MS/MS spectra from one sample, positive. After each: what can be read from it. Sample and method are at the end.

MsmsSpectrum(spectrum_id="F1", precursor_charge="1+", prec_mz=337.1506, moz=np.array([76.040,120.081,121.084,133.061,136.041,167.092,177.102,178.106,205.098,307.064]), intensity=np.array([39,830,65,155,39,36,999,94,156,34]), label=["","C8H10N+","","C4H9N2O3+","","","C10H13N2O+","","C11H13N2O2+",""])
Call: [M+H]+ of C15H20N4O5; a weak lead is NCC(=O)NC(Cc1ccccc1)C(=O)NCC(=O)NCC(=O)O or something close to it. Confidence 0.66. It comes off at 0.8 min.
Chance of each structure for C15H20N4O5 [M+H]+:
  0.66 NCC(=O)NC(Cc1ccccc1)C(=O)NCC(=O)NCC(=O)O
  0.34 not listed

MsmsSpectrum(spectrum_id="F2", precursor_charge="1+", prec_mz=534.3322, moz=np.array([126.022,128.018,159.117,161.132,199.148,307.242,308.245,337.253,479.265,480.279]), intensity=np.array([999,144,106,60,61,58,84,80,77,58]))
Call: By mass alone: 161.132 C12H17+, 159.117 C12H15+. No formula scored well. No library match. It comes off at 3.4 min.

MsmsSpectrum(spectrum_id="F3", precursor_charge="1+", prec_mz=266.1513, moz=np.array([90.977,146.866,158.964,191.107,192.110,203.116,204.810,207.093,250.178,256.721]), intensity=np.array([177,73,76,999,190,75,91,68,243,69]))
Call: [M+K]+ of C13H25NO2; a weak lead is 13-aminotridec-8-enoic acid, NCCCCC=CCCCCCCC(=O)O or something close to it. Another ion of the same compound would help confirm this. Confidence 0.56. It comes off at 4.1 min.

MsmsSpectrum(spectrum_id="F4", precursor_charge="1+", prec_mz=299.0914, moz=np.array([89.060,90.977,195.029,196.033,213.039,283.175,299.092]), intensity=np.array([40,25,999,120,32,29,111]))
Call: Ranked ion formulas (unconfirmed): C17H15O5+ (36% of fragment height). If right, neutral C17H14O5, [M+H]+. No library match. It comes off at 4.5 min.

MsmsSpectrum(spectrum_id="F5", precursor_charge="1+", prec_mz=808.5828, moz=np.array([57.070,67.054,71.073,71.086,81.070,86.096,95.085,125.000,146.982,184.073]), intensity=np.array([54,85,54,53,102,503,82,57,937,999]), label=["C4H9+","C5H7+","","C5H11+","C6H9+","C5H12N+","C7H11+","","C2H5NaO4P+",""])
Call: Ion formula probably C44H84NNaO8P+. Confidence 0.52. It comes off at 8.3 min.

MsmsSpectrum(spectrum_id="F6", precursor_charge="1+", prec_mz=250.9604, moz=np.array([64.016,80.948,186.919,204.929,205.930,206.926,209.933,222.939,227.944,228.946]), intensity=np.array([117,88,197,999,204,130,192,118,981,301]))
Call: Likely inorganic or metal-containing ion. Confidence 0.80. It comes off at 8.4 min.

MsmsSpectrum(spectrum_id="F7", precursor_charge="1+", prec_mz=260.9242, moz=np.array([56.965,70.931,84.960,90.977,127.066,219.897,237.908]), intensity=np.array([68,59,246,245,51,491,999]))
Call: Likely inorganic or metal-containing ion. Confidence 0.80. It comes off at 8.6 min.

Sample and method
Organism or sample type: Mus sp.
Instrument: Q Exactive
Material: small intestine lumen contents
Dataset: Mice GI lumen contents
Keywords: Metabolomics, Mice, Mice GI contents
Repository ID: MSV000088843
